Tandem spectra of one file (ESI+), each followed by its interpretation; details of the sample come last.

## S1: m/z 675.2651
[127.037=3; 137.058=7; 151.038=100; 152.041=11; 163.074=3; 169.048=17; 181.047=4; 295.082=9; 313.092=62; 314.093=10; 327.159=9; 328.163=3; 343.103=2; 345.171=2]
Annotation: Best ion formula, uncertain: C34H43O14+. This scan alone may not settle the call. Confidence 0.84. Eluted at 201 s.
Peak assignments: 137.058 C8H9O2+; 151.038 C8H7O3+; 169.048 C8H9O4+; 327.159 C20H23O4+
Chance of each structure for C34H42O14 [M+H]+: COc1cc(CC(CO)C(CO)Cc2ccc(OC3OC(COC(=O)c4ccc(O)c(OC)c4)C(O)C(O)C3O)c(OC)c2)ccc1O 0.15; none of these 0.85

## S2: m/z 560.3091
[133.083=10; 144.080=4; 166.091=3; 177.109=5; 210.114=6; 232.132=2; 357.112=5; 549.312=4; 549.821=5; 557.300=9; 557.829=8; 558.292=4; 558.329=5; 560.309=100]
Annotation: Fragments with one fitting formula: 144.080 C10H10N+. Eluted at 202 s.

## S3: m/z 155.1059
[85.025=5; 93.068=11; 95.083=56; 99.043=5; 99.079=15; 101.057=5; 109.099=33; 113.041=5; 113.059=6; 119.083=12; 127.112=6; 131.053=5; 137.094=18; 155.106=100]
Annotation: Best ion formula, uncertain: C9H15O2+. This scan alone may not settle the call. Eluted at 202 s.

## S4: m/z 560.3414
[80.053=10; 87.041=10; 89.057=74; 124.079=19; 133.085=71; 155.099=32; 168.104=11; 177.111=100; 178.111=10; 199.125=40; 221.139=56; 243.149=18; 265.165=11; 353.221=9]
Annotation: Best ion formula, uncertain: C28H50NO10+. This scan alone may not settle the call. Confidence 0.87. Eluted at 203 s.
Peak assignments: 133.085 C6H13O3+; 177.111 C8H17O4+; 221.139 C13H19NO2+•; 265.165 C15H23NO3+•

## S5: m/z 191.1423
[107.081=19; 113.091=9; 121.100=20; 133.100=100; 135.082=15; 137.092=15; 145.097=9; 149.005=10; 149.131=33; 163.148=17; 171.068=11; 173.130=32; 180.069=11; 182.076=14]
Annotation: The ion is C13H19O+. This scan alone may not settle the call. Confidence 0.98. Eluted at 203 s.
Peak assignments: 121.100 C9H13+ (C4H6O lost); 133.100 C10H13+ (C3H6O lost); 149.131 C11H17+ (C2H2O lost); 163.148 C12H19+ (CO lost)

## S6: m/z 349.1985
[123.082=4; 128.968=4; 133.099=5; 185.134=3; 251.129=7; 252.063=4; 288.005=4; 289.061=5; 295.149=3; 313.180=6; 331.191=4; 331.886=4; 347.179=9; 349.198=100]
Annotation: Best ion formula, uncertain: C20H29O5+. This scan alone may not settle the call. Eluted at 205 s.

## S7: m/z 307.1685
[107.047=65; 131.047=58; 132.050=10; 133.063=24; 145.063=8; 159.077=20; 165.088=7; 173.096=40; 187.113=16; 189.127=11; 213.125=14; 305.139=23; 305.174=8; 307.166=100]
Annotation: The ion is C21H23O2+. Possibly formed in the source. Eluted at 206 s.

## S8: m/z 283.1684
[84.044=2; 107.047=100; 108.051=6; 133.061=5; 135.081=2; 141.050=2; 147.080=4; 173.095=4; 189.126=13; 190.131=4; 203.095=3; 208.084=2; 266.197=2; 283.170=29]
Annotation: Best ion formula, uncertain: C19H23O2+. This scan alone may not settle the call. Some main peaks are unassigned, so the spectrum may be mixed. Eluted at 207 s.

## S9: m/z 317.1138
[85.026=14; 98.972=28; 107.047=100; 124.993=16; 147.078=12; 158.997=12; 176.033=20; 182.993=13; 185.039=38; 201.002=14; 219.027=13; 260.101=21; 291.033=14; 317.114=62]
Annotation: Best ion formula, uncertain: C19H18NaO3+. Another ion of the same compound would help confirm this. Some main peaks are unassigned, so the spectrum may be mixed. Eluted at 207 s.

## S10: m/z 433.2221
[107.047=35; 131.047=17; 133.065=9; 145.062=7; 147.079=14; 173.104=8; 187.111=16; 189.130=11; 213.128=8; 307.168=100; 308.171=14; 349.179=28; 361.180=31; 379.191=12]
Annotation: C24H33O7+; most likely C24H32O7 as [M+H]+. No structure assigned. This scan alone may not settle the call. Confidence 0.75. Eluted at 207 s.
Peak assignments: 147.079 C10H11O+; 187.111 C13H15O+; 307.168 C21H23O2+ (C3H10O5 lost); 349.179 C23H25O3+ (CH8O4 lost)

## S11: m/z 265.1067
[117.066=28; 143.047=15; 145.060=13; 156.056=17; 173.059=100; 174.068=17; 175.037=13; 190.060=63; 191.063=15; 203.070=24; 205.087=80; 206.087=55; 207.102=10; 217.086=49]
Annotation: The ion is C14H17O5+. Eluted at 208 s.

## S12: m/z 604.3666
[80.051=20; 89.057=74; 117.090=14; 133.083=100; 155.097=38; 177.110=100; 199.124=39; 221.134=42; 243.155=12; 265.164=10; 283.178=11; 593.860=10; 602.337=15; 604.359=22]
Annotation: The ion is C30H54NO11+. This scan alone may not settle the call. Some main peaks are unassigned, so the spectrum may be mixed. Eluted at 208 s.

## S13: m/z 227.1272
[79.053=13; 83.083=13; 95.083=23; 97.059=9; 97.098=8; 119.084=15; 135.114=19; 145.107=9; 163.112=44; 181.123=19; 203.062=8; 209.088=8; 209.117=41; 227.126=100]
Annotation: Best ion formula, uncertain: C12H19O4+. Eluted at 209 s.

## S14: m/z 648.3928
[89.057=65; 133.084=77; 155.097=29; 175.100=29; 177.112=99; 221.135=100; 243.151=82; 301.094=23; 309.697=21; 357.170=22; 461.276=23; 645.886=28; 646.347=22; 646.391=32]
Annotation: Best ion formula, uncertain: C32H58NO12+. This scan alone may not settle the call. Eluted at 211 s.

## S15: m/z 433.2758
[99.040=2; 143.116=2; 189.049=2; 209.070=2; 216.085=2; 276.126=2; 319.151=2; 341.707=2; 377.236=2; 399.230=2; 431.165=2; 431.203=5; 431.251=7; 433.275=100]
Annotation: No confident match or formula. Eluted at 217 s.

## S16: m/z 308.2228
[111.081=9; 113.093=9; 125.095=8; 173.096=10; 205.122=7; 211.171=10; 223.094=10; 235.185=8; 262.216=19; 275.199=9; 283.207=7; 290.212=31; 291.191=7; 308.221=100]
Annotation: The ion is C18H30NO3+. This scan alone may not settle the call. Eluted at 217 s.

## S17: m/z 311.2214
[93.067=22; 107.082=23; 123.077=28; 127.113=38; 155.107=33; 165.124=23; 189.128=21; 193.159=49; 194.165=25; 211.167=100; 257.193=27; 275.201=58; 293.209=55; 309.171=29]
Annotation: The ion is C18H31O4+. This scan alone may not settle the call. Some main peaks are unassigned, so the spectrum may be mixed. Eluted at 218 s.

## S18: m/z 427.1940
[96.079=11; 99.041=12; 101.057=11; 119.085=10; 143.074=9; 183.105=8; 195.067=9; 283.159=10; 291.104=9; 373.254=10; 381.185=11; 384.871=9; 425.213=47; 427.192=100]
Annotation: Best ion formula, uncertain: C19H32NaO9+. Another ion of the same compound would help confirm this. Eluted at 222 s.

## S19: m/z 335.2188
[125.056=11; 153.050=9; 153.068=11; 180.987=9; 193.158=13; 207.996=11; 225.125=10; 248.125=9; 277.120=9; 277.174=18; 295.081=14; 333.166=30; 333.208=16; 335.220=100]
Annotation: No annotation. Eluted at 224 s.

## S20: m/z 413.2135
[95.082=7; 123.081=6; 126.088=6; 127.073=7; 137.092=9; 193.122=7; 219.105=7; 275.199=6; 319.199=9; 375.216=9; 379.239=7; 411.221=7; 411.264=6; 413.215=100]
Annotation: Best ion formula, uncertain: C21H33O8+. This scan alone may not settle the call. Eluted at 225 s.

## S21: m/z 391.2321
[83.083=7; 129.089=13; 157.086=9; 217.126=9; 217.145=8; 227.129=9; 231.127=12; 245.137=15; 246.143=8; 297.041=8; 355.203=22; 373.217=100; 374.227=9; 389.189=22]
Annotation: Best ion formula, uncertain: C19H35O8+. This scan alone may not settle the call. Eluted at 226 s.

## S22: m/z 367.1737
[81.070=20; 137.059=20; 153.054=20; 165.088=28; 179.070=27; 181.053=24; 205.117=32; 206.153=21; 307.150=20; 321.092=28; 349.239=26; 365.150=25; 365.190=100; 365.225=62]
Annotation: Best ion formula, uncertain: C19H27O7+. Eluted at 227 s.

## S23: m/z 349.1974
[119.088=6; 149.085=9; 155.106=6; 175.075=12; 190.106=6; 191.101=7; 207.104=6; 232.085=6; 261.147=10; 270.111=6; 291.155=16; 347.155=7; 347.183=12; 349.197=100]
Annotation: Best ion formula, uncertain: C18H30NaO5+. This scan alone may not settle the call. Eluted at 227 s.

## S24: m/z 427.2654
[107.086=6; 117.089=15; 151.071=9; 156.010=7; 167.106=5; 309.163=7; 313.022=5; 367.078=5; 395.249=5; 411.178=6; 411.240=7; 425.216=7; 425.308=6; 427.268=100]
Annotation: Fragments with one fitting formula: 167.106 C10H15O2+. Eluted at 229 s.

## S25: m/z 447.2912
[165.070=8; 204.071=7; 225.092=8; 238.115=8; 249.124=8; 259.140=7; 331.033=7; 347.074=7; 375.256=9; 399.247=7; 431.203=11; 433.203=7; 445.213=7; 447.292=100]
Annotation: Best ion formula, uncertain: C21H44NaO8+. Another ion of the same compound would help confirm this. Eluted at 229 s.

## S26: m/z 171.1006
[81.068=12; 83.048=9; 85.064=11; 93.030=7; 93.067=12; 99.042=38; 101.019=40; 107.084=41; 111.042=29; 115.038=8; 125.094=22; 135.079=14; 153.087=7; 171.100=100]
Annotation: The ion is C9H15O3+. This scan alone may not settle the call. Eluted at 232 s.

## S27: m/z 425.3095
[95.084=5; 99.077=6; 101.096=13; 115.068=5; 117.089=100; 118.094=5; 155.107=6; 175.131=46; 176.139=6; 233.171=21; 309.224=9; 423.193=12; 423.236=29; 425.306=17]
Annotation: Best ion formula, uncertain: C21H45O8+. Some main peaks are unassigned, so the spectrum may be mixed. Eluted at 232 s.

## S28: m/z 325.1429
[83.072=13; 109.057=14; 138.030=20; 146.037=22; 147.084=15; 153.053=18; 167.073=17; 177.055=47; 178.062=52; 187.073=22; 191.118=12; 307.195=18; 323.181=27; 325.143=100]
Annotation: Best ion formula, uncertain: C20H21O4+. This scan alone may not settle the call. Eluted at 232 s.

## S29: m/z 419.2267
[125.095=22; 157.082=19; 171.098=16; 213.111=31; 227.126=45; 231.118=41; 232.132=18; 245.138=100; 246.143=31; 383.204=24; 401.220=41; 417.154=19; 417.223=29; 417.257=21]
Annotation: Best ion formula, uncertain: C21H31N4O5+. This scan alone may not settle the call. Confidence 0.81. Eluted at 234 s.
Peak assignments: 125.095 C8H13O+; 213.111 C11H17O4+; 227.126 C12H19O4+ (C9H12N4O lost); 232.132 C14H18NO2+ (C7H13N3O3 lost); 383.204 C21H27N4O3+ (2 H2O lost)
